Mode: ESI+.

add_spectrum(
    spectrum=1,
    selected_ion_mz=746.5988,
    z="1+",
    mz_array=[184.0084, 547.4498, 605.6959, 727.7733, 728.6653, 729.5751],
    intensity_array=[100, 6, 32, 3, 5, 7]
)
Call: Tentative composition C42H85NO7P+. A better scan would help confirm this. Elutes at 4609 s.

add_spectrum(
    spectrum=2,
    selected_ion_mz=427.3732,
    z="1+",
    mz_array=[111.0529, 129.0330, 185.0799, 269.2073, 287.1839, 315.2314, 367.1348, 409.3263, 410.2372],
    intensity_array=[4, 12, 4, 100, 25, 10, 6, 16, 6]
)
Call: C26H51O4+; most likely C26H50O4 as [M+H]+. No structure assigned. Class: Fatty Acyls. A better scan would help confirm this. Elutes at 4595 s.
Structure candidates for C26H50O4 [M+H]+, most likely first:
  bis(8-methylnonyl) hexanedioate, CC(C)CCCCCCCOC(=O)CCCCC(=O)OCCCCCCCC(C)C: 19%
  didecyl hexanedioate, CCCCCCCCCCOC(=O)CCCCC(=O)OCCCCCCCCCC: 7%
  bis(5-methyl-2-propan-2-ylhexyl) hexanedioate, CC(C)CCC(COC(=O)CCCCC(=O)OCC(CCC(C)C)C(C)C)C(C)C: 3%
  something else: 71%

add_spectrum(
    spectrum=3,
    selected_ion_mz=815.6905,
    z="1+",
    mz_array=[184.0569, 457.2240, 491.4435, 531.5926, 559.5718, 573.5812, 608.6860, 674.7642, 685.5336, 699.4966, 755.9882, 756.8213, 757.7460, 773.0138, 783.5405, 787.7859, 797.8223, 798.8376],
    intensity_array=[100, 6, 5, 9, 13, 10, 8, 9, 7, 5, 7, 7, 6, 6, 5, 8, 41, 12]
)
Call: Tentative composition C47H96N2O6P+. A better scan would help confirm this. Elutes at 4597 s.

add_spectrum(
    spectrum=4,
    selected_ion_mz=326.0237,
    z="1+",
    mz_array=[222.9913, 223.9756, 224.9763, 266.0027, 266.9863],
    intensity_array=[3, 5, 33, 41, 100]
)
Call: Precursor loses C2H4O2 to 266.0027. Formula candidates: C12H12N3O4S2+ 0.55. Top candidate: [M+H]+ of C12H11N3O4S2. Elutes at 4589 s.

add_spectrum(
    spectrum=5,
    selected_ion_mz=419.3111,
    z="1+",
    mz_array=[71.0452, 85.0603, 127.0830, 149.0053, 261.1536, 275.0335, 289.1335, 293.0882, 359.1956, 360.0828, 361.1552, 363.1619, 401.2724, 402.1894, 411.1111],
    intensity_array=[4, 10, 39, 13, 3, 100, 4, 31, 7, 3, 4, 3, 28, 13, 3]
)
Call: The ion is C26H43O4+. A better scan would help confirm this. Much of the strong signal is not assigned to this ion. Elutes at 4615 s.

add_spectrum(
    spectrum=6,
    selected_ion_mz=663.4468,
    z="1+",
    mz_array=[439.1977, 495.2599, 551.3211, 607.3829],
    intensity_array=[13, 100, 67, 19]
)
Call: Precursor loses C4H8 to 607.3829. [M+H]+ of C42H63O4P, probably Tris(2,4-di-tert-butylphenyl)phosphate, CC(C)(C)c1ccc(OP(=O)(Oc2ccc(C(C)(C)C)cc2C(C)(C)C)Oc2ccc(C(C)(C)C)cc2C(C)(C)C)c(C(C)(C)C)c1. Class: Organic phosphoric acids and derivatives. Elutes at 4606 s.
Structure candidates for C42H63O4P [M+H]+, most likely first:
  Tris(2,4-di-tert-butylphenyl)phosphate, CC(C)(C)c1ccc(OP(=O)(Oc2ccc(C(C)(C)C)cc2C(C)(C)C)Oc2ccc(C(C)(C)C)cc2C(C)(C)C)c(C(C)(C)C)c1: 80%
  tris(3,5-ditert-butylphenyl) phosphate, CC(C)(C)c1cc(OP(=O)(Oc2cc(C(C)(C)C)cc(C(C)(C)C)c2)Oc2cc(C(C)(C)C)cc(C(C)(C)C)c2)cc(C(C)(C)C)c1: 4%
  something else: 16%

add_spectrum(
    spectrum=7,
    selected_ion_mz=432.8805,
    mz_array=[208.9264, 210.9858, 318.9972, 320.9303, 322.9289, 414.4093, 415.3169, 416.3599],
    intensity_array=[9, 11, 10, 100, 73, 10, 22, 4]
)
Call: Reads as inorganic or metal-containing ion. A better scan would help confirm this. Elutes at 4599 s.

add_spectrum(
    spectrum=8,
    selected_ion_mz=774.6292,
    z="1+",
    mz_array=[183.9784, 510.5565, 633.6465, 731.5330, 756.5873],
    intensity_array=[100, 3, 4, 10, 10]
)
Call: The ion is C44H89NO7P+. A better scan would help confirm this. Elutes at 4612 s.

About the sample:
Sample origin: Homo sapiens
Instrument: LTQ Orbitrap Velos
Method: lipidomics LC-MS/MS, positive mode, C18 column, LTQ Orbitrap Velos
Material: cultured lung cells, lipid extract
Treatment: pandemic H1N1 influenza virus (Cal04)
Extract: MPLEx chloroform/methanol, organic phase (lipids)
Strain: Calu-3
Time: 12 h
Project: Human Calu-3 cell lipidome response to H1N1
Keywords: omics, lipidomics, H7N9
